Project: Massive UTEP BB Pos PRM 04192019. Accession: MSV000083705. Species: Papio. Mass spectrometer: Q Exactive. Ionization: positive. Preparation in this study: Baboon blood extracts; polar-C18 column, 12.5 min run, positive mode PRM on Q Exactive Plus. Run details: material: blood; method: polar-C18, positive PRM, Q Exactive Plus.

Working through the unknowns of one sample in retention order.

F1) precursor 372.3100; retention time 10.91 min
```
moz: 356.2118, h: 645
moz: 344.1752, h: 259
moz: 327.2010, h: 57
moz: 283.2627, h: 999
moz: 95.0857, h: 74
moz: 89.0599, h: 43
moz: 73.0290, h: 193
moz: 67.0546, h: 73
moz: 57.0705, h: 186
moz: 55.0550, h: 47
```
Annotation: Ion formula probably C21H42NO4+. This spectrum alone may not be enough to confirm it.

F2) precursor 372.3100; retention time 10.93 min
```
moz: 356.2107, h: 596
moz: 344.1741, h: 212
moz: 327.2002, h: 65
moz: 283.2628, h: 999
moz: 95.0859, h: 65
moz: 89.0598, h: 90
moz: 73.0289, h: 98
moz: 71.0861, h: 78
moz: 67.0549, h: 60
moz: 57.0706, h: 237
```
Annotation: Ion formula probably C21H42NO4+. This spectrum alone may not be enough to confirm it.

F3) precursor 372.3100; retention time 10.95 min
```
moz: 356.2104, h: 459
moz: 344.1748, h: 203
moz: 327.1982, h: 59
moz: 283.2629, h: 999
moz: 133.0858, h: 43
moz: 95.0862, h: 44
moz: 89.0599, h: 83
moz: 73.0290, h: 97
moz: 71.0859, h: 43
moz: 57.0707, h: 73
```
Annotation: Ion formula probably C21H42NO4+. This spectrum alone may not be enough to confirm it.

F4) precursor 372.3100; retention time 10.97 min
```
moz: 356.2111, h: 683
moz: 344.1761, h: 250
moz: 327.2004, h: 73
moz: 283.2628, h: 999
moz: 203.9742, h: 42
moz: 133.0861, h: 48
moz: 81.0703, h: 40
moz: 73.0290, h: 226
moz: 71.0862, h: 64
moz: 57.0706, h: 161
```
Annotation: Ion formula probably C21H42NO4+. This spectrum alone may not be enough to confirm it.

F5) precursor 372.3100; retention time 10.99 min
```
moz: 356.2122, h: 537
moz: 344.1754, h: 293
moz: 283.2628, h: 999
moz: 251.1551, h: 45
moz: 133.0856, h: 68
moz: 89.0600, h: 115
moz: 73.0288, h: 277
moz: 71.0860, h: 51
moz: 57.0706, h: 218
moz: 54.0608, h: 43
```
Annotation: Ion formula probably C21H42NO4+. This spectrum alone may not be enough to confirm it.

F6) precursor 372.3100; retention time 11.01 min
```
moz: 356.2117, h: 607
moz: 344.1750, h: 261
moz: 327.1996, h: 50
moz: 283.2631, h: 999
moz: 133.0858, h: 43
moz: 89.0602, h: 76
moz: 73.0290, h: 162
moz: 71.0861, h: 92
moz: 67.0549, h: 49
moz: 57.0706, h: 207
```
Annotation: Ion formula probably C21H42NO4+. This spectrum alone may not be enough to confirm it.

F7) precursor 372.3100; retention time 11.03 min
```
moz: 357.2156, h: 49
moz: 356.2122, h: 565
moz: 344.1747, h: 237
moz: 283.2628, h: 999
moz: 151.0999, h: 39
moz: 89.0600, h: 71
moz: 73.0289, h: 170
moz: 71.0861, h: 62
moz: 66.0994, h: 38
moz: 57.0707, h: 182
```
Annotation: Ion formula probably C21H42NO4+. This spectrum alone may not be enough to confirm it.

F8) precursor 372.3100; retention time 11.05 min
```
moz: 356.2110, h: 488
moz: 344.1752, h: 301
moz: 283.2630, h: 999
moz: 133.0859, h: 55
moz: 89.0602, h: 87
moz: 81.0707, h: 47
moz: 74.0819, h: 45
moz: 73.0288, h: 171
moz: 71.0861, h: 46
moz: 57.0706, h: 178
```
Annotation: Ion formula probably C21H42NO4+. This spectrum alone may not be enough to confirm it.

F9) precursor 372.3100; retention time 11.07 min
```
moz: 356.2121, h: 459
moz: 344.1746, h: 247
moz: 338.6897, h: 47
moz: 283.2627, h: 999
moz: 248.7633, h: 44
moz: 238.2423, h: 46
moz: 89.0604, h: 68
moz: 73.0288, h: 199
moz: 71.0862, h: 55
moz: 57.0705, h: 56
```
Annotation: Ion formula probably C21H42NO4+. This spectrum alone may not be enough to confirm it.

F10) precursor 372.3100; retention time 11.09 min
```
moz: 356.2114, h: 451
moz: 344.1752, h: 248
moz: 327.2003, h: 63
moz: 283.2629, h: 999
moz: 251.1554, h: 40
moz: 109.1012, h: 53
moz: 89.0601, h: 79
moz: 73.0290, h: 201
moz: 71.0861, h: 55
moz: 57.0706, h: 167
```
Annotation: Ion formula probably C21H42NO4+. This spectrum alone may not be enough to confirm it.

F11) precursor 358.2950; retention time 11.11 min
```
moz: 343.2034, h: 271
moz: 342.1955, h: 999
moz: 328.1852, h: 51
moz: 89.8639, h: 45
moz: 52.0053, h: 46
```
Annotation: Ion formula probably C20H40NO4+. Another ion of the same compound would help confirm this.

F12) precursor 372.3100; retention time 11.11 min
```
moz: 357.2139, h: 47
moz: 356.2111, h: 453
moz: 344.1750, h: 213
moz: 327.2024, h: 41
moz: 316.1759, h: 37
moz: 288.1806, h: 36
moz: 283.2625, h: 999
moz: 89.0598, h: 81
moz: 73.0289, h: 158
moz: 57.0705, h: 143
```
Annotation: Ion formula probably C21H42NO4+. This spectrum alone may not be enough to confirm it.

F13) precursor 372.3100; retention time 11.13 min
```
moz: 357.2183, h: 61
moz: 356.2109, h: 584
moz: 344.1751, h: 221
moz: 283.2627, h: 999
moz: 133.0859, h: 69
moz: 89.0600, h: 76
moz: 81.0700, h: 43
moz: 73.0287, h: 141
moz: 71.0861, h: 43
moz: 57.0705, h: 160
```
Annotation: Ion formula probably C21H42NO4+. This spectrum alone may not be enough to confirm it.

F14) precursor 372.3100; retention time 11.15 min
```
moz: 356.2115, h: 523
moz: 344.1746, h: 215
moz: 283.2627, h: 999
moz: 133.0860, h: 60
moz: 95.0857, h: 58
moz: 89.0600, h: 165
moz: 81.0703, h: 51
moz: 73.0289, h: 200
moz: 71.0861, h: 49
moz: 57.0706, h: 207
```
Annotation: Ion formula probably C21H42NO4+. This spectrum alone may not be enough to confirm it.

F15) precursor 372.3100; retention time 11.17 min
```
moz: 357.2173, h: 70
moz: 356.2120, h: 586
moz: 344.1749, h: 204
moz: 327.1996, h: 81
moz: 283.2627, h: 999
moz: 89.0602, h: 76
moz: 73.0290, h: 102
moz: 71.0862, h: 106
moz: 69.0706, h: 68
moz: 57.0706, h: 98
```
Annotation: Ion formula probably C21H42NO4+. This spectrum alone may not be enough to confirm it.
